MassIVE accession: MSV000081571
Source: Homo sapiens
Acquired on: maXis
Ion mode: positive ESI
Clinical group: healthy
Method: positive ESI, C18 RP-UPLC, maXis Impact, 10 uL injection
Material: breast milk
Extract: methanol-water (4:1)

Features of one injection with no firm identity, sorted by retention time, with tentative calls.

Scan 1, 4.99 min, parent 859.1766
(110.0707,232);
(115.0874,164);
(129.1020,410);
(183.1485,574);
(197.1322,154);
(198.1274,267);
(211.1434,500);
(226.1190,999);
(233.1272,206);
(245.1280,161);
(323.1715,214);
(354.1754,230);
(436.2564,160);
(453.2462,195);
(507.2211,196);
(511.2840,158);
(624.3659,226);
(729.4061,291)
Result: Small ions: 115.0874 C5H11N2O+, 110.0707 C5H8N3+. Commonly read as 110.0707 (histidine immonium), though other structures fit. No confident formula. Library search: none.

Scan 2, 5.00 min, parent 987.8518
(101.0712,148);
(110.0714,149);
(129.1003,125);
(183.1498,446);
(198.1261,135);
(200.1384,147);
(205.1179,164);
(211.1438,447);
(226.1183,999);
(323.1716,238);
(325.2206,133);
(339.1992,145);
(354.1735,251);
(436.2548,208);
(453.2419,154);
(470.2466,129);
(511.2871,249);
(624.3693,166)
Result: Small ions: 101.0712 C4H9N2O+. No confident formula. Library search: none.

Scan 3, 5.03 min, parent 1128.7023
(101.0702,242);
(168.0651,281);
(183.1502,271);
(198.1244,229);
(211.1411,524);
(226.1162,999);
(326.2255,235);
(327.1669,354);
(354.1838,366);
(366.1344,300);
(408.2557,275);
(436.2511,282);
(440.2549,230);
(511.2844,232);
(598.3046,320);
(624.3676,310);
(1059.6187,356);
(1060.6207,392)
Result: Small ions: 101.0702 C4H9N2O+. No confident formula. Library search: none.

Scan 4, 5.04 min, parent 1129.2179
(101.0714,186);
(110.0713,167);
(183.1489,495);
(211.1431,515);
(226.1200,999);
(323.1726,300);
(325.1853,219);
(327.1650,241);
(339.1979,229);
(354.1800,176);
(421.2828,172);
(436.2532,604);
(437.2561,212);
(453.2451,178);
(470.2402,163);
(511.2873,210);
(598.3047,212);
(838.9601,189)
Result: Small ions: 110.0713 C5H8N3+, 101.0714 C4H9N2O+. Commonly read as 110.0713 (histidine immonium), though other structures fit. No confident formula. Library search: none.

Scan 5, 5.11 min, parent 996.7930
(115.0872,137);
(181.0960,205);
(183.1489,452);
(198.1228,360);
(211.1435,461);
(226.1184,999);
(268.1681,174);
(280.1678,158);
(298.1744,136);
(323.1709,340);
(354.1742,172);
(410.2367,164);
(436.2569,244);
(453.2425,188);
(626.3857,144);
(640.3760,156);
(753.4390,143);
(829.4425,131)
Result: Small ions: 115.0872 C5H11N2O+. No confident formula. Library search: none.
